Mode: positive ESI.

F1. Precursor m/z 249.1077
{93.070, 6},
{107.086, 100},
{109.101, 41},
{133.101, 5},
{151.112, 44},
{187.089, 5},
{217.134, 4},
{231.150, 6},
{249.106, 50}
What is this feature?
By mass alone: 109.101 C8H13+, 107.086 C8H11+, 93.070 C7H9+. Formula: undetermined. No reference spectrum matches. tR 3.7 min.

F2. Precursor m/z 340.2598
{96.081, 21} = C6H10N+,
{113.107, 10} = C6H13N2+,
{114.091, 20} = C6H12NO+,
{209.165, 49} = C12H21N2O+ (loss of C6H13NO2),
{226.192, 5} = C12H24N3O+ (loss of C6H10O2),
{227.176, 21} = C12H23N2O2+ (loss of C6H11NO),
{322.249, 100} = C18H32N3O2+ (loss of H2O),
{340.260, 84} = C18H34N3O3+ precursor
What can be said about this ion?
[M+H]+ of C18H33N3O3, probably O=C1CCCCCNC(=O)CCCCCNC(=O)CCCCCN1. Likely class: Lactams. tR 3.6 min.
Possible structures for C18H33N3O3 [M+H]+ (probability): O=C1CCCCCNC(=O)CCCCCNC(=O)CCCCCN1 (0.75) | something else (0.25)

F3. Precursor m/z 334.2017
{96.081, 3} = C6H10N+,
{176.143, 2} = C12H18N+ (loss of C7H10O4),
{182.118, 4} = C10H16NO2+ (loss of C9H12O2),
{215.128, 2} = C11H19O4+ (loss of C8H9N),
{236.177, 2} = C15H24O2+•,
{316.128, 2},
{316.159, 2},
{316.192, 10} = C19H26NO3+ (loss of H2O),
{317.150, 3},
{334.202, 100} = C19H28NO4+ precursor
Which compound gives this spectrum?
Tentatively Drotebanol, COc1ccc2c(c1OC)C13CCN(C)C(C2)C1(O)CCC(O)C3 (C19H27NO4, [M+H]+). tR 3.7 min.
Possible structures for C19H27NO4 [M+H]+ (probability): Drotebanol, COc1ccc2c(c1OC)C13CCN(C)C(C2)C1(O)CCC(O)C3 (0.51) | CC1=CC(C2CCCN2CCCCC=C2CC(C)C(=O)O2)OC1=O (in silico) (0.03) | something else (0.46)

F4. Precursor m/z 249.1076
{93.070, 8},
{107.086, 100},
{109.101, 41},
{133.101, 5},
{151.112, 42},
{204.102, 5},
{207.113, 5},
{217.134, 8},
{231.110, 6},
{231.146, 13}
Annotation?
By mass alone: 109.101 C8H13+, 107.086 C8H11+, 93.070 C7H9+. Formula: undetermined. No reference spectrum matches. tR 3.6 min.

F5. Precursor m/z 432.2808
{87.044, 5} = C4H7O2+,
{89.060, 100} = C4H9O2+,
{133.086, 67},
{177.112, 17} = C8H17O4+,
{415.254, 16} = C18H39O10+ (loss of NH3)
What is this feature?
[M+NH4]+ of C18H38O10, probably Nonaethylene glycol, OCCOCCOCCOCCOCCOCCOCCOCCOCCO. Likely class: Organooxygen compounds. tR 3.7 min.
Possible structures for C18H38O10 [M+NH4]+ (probability): Nonaethylene glycol, OCCOCCOCCOCCOCCOCCOCCOCCOCCO (0.88) | something else (0.12)

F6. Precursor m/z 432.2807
{87.044, 6} = C4H7O2+,
{89.060, 100} = C4H9O2+,
{133.086, 69},
{177.112, 17} = C8H17O4+,
{221.139, 3},
{415.254, 17} = C18H39O10+ (loss of NH3)
Annotation?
[M+NH4]+ of C18H38O10, probably Nonaethylene glycol, OCCOCCOCCOCCOCCOCCOCCOCCOCCO. Likely class: Organooxygen compounds. tR 3.6 min.
Possible structures for C18H38O10 [M+NH4]+ (probability): Nonaethylene glycol, OCCOCCOCCOCCOCCOCCOCCOCCOCCO (0.88) | something else (0.12)

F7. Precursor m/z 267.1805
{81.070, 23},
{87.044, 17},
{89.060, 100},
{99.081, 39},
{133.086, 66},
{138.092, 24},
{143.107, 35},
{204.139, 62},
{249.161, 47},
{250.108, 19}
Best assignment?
By mass alone: 138.092 C8H12NO+, 89.060 C4H9O2+. Formula: undetermined. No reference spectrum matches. tR 3.6 min.

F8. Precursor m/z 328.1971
{87.044, 4},
{89.060, 32} = C4H9O2+,
{117.055, 100} = C5H9O3+,
{133.086, 18},
{161.081, 8} = C7H13O4+ (loss of C6H17NO4),
{177.112, 6} = C8H17O4+ (loss of C5H13NO4),
{275.128, 4},
{283.176, 4},
{293.139, 7},
{311.175, 14}
Best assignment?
Tentatively COC(=O)COCCOCCOCCOCCOCCO or a related isomer (C13H26O8, [M+NH4]+). tR 3.6 min.
Possible structures for C13H26O8 [M+NH4]+ (probability): COC(=O)COCCOCCOCCOCCOCCO (0.24) | something else (0.76)

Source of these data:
Source given for the study: Ocean Environmental Samples
Instrument: Q Exactive
Method: Q Exactive
Dataset: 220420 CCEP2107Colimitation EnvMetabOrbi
